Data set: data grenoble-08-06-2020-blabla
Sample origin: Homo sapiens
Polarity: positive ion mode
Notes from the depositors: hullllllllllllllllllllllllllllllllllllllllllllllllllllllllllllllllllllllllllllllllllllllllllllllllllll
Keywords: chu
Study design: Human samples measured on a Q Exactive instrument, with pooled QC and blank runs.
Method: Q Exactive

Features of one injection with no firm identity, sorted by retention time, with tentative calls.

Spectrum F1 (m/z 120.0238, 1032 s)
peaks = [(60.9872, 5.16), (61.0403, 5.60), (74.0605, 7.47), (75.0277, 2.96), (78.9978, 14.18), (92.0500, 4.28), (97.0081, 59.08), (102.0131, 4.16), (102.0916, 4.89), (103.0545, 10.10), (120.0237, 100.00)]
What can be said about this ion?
Not annotated.

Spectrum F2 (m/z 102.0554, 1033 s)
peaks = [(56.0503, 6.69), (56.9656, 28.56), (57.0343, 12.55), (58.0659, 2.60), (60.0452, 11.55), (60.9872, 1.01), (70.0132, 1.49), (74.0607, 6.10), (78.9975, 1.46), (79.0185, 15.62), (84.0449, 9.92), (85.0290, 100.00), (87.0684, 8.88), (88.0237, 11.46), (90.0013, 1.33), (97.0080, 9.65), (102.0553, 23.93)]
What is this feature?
Ion C4H8NO2+, likely [M+H]+ of C4H7NO2; structure open. Confidence 0.75.
Annotated peaks: 56.0503 C3H6N+; 57.0343 C3H5O+; 60.0452 C2H6NO+; 74.0607 C3H8NO+; 84.0449 C4H6NO+; 85.0290 C4H5O2+; 102.0553 C4H8NO2+ precursor
Candidates for C4H7NO2 [M+H]+, with the chance of each: 17% Acetoacetamide, CC(=O)CC(N)=O; 83% none of these

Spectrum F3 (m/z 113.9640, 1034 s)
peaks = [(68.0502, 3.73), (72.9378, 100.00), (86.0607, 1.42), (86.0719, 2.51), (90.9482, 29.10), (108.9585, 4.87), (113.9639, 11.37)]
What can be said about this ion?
Probably not a sample metabolite as such: iron adduct ion, FeC2H4NO+. Confidence 0.97.

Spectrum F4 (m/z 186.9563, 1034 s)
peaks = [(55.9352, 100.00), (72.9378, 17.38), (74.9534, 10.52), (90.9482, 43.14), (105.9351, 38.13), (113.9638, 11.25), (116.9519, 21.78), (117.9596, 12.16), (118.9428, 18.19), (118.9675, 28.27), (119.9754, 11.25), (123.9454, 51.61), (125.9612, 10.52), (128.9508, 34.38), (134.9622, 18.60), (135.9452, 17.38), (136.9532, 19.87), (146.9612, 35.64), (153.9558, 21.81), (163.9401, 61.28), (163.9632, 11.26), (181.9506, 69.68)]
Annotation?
Likely inorganic or metal-containing ion. Confidence 0.80.

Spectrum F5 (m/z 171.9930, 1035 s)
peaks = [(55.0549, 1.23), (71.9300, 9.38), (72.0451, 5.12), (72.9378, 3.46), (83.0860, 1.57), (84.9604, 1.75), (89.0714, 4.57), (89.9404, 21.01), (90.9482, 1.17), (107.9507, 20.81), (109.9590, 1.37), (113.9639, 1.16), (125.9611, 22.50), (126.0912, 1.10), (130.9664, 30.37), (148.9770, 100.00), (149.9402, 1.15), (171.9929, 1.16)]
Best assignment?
Likely inorganic or metal-containing ion. Confidence 0.80.

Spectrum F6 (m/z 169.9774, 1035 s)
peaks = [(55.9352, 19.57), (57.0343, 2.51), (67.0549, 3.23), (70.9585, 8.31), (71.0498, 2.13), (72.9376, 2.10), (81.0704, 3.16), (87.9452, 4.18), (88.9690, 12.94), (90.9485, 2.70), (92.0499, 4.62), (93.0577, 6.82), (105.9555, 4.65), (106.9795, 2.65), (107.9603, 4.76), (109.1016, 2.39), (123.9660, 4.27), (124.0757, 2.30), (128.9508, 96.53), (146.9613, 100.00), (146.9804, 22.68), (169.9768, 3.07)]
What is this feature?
Likely inorganic or metal-containing ion. Confidence 0.80.

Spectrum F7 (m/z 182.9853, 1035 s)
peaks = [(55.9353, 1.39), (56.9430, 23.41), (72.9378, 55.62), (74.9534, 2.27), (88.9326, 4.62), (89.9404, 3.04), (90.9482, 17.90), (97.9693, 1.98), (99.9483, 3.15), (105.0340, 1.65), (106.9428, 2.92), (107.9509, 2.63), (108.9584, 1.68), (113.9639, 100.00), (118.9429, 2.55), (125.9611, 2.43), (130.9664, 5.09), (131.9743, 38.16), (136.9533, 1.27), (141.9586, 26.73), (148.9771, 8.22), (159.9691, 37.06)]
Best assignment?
Likely inorganic or metal-containing ion. Confidence 0.80.

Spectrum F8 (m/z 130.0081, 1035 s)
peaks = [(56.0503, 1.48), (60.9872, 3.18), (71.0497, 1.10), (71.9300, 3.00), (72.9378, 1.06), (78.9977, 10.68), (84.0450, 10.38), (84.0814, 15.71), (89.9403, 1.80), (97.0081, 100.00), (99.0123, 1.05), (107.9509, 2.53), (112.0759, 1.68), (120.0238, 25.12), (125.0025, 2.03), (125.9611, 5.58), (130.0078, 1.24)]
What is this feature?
Probably not a sample metabolite as such: aluminium adduct ion, AlC3H5NO3+. Confidence 0.52.

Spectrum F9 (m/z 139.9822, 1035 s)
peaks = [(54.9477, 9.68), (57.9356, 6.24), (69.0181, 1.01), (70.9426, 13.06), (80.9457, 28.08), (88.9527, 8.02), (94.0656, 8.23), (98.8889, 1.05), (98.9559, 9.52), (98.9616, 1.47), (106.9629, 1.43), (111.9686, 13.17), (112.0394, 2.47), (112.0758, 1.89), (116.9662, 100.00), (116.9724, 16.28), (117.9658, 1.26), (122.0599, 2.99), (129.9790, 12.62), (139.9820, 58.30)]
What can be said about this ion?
Likely inorganic or metal-containing ion. Confidence 0.80.

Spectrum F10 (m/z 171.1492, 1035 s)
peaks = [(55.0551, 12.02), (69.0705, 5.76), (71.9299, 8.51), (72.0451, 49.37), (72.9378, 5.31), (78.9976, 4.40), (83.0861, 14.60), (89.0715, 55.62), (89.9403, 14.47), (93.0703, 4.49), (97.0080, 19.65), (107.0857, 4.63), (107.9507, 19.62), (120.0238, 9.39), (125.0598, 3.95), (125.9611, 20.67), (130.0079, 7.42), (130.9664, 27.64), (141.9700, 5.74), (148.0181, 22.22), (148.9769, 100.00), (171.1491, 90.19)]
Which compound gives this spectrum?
Ion formula probably C9H19N2O+. Much of the strong signal is not assigned to this ion.

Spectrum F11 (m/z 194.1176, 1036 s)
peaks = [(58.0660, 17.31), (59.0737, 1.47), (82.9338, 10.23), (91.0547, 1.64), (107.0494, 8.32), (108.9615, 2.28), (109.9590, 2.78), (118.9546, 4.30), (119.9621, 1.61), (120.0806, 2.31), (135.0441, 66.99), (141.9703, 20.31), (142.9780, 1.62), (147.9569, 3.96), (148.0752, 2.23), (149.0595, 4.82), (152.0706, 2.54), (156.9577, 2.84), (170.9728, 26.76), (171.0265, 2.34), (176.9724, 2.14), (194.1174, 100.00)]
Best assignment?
Composition C11H16NO2+; not identified further. A better scan would help confirm this. Confidence 0.97.
Annotated peaks: 58.0660 C3H8N+; 107.0494 C7H7O+; 135.0441 C8H7O2+; 149.0595 C9H9O2+; 194.1174 C11H16NO2+ precursor
Candidates, with the chance of each: 5% 4-[2-(methylamino)propyl]benzoic acid, CNC(C)Cc1ccc(C(=O)O)cc1 as [M+H]+; 5% 3,4-Methylenedioxy-N-methylamphetamine (MDMA), CNC(C)Cc1ccc2c(c1)OCO2 as [M+H]+; 5% (4-carboxyphenyl)methyl-trimethylazanium, C[N+](C)(C)Cc1ccc(C(=O)O)cc1 as [M]+; 85% none of these

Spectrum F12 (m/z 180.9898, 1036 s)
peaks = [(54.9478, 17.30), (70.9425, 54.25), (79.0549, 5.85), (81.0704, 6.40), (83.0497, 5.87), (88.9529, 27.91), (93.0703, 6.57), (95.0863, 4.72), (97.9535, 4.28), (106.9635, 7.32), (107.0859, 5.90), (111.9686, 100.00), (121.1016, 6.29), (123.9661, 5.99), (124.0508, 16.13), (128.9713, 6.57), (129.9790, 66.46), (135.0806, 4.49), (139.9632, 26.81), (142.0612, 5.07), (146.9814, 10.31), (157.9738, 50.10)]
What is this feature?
Likely inorganic or metal-containing ion. Confidence 0.80.

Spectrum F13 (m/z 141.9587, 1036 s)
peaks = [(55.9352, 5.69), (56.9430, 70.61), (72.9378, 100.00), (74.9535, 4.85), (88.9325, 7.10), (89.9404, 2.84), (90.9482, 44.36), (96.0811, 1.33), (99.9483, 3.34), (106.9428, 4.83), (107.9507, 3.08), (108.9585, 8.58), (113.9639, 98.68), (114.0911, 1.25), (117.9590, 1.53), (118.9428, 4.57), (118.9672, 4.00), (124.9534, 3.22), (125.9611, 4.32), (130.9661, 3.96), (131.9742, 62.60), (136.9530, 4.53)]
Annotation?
Likely inorganic or metal-containing ion. Confidence 0.80.

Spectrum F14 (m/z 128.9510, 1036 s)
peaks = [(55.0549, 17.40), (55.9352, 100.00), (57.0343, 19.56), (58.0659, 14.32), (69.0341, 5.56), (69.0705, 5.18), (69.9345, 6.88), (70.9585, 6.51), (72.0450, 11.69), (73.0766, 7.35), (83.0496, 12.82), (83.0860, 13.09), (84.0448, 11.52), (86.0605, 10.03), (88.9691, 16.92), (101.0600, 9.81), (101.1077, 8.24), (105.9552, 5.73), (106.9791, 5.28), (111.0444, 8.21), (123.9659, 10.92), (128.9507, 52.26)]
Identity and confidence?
Ion formula probably C2H3Cl2O2+. The call may need more than this one scan.

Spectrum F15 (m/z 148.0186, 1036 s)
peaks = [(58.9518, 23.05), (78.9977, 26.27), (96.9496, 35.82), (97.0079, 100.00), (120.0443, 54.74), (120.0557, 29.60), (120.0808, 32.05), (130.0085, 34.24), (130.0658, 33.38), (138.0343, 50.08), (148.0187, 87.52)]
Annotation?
Mass differences fit H2O to 130.0085.
